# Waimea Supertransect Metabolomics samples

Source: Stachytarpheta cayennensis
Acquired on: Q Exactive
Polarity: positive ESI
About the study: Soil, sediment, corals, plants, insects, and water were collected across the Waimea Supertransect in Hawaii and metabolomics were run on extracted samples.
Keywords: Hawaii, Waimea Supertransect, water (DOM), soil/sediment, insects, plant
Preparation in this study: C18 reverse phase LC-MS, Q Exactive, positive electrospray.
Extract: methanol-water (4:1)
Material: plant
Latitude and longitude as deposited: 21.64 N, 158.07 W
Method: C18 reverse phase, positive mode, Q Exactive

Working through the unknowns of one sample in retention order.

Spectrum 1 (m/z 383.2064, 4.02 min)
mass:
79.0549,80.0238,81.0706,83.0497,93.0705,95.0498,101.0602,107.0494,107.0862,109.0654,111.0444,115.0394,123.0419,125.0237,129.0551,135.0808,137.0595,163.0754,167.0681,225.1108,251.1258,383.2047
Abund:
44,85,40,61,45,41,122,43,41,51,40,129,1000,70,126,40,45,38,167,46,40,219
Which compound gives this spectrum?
Best ion formula, uncertain: C20H31O7+. This ion alone may not settle the call. Much of the strong signal is not assigned to this ion.

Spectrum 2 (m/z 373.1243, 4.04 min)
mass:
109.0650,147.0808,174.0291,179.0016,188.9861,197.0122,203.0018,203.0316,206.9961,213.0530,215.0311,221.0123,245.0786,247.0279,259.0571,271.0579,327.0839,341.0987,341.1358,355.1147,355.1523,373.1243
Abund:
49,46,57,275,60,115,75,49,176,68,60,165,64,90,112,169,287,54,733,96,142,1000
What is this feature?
Precursor loses H2O to 355.1147, C2H6O to 327.0839. Fragments with one fitting formula: 109.0650 C7H9O+.

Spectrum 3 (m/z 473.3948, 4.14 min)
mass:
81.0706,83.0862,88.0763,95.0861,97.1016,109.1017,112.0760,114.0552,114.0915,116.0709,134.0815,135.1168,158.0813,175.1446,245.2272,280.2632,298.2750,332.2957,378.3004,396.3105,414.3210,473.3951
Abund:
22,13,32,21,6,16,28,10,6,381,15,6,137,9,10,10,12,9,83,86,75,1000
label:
C6H9+,-,C4H10NO+,C7H11+,-,C8H13+,C6H10NO+,-,-,C5H10NO2+,-,-,C7H12NO3+,-,-,-,-,-,C23H40NO3+ (C3H13NO2 lost),C23H42NO4+ (C3H11NO lost),C23H44NO5+ (C3H9N lost),C26H53N2O5+ precursor
What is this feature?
Best ion formula, uncertain: C26H53N2O5+.

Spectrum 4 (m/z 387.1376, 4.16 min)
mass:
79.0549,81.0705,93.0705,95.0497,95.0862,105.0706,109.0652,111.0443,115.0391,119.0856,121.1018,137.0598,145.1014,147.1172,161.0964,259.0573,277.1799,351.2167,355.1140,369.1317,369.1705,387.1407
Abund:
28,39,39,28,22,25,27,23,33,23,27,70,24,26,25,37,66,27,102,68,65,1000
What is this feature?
Fragments with one fitting formula: 147.1172 C11H15+, 145.1014 C11H13+, 121.1018 C9H13+, 119.0856 C9H11+, 115.0391 C5H7O3+, 111.0443 C6H7O2+, 109.0652 C7H9O+, 105.0706 C8H9+, 95.0862 C7H11+, 95.0497 C6H7O+, 93.0705 C7H9+, 81.0705 C6H9+, 79.0549 C6H7+.

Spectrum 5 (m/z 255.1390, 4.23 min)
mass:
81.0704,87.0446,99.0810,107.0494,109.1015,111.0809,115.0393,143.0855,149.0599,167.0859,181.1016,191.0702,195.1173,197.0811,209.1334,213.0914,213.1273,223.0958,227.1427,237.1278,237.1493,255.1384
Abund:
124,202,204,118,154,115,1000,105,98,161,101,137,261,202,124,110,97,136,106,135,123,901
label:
C6H9+,C4H7O2+,C6H11O+,C7H7O+,C8H13+,C7H11O+,-,C11H11+,C9H9O2+,C13H11+ (C4H8O2 lost),C14H13+ (C3H6O2 lost),-,C15H15+ (C2H4O2 lost),-,C16H17+ (CH2O2 lost),C14H13O2+ (C3H6 lost),C15H17O+ (C2H2O lost),-,C16H19O+ (CO lost),C17H17O+ (H2O lost),-,C17H19O2+ precursor
Best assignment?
Ion formula C17H19O2+; adduct and structure open. Possibly formed in the source.

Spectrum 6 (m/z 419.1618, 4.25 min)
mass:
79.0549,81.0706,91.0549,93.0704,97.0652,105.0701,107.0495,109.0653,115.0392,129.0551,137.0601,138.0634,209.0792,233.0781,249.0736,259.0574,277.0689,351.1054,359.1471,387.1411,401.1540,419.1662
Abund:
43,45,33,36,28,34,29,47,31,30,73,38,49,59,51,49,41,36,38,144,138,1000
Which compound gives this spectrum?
Fragments with one fitting formula: 129.0551 C6H9O3+, 115.0392 C5H7O3+, 109.0653 C7H9O+, 107.0495 C7H7O+, 105.0701 C8H9+, 97.0652 C6H9O+, 93.0704 C7H9+, 91.0549 C7H7+, 81.0706 C6H9+, 79.0549 C6H7+. Often a marker: 91.0549 (benzyl or tropylium); isomers are possible.

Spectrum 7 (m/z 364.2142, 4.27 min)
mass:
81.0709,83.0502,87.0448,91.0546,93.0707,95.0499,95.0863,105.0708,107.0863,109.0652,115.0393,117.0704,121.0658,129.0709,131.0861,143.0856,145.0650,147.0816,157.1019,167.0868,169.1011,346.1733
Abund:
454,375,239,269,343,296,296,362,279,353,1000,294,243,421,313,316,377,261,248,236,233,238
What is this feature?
Fragments with one fitting formula: 169.1011 C13H13+, 157.1019 C12H13+, 143.0856 C11H11+, 131.0861 C10H11+, 129.0709 C10H9+, 121.0658 C8H9O+, 117.0704 C9H9+, 115.0393 C5H7O3+, 109.0652 C7H9O+, 107.0863 C8H11+, 105.0708 C8H9+, 95.0863 C7H11+, 95.0499 C6H7O+, 93.0707 C7H9+, 91.0546 C7H7+, 87.0448 C4H7O2+. Often a marker: 91.0546 (benzyl or tropylium); isomers are possible.

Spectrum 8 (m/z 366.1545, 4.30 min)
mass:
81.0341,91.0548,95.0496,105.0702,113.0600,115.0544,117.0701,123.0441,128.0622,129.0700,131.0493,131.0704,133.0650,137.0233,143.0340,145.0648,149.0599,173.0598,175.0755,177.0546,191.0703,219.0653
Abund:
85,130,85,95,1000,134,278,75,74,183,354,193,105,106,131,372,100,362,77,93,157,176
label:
C5H5O+,C7H7+,C6H7O+,C8H9+,C6H9O2+,C9H7+,C9H9+,C7H7O2+,-,C10H9+,C9H7O+,C6H11O3+,C9H9O+,C7H5O3+,C6H7O4+,C10H9O+,C9H9O2+,C11H9O2+,C11H11O2+,C10H9O3+,C11H11O3+,C12H11O4+
Which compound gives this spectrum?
Best ion formula, uncertain: C18H24NO7+. This ion alone may not settle the call.
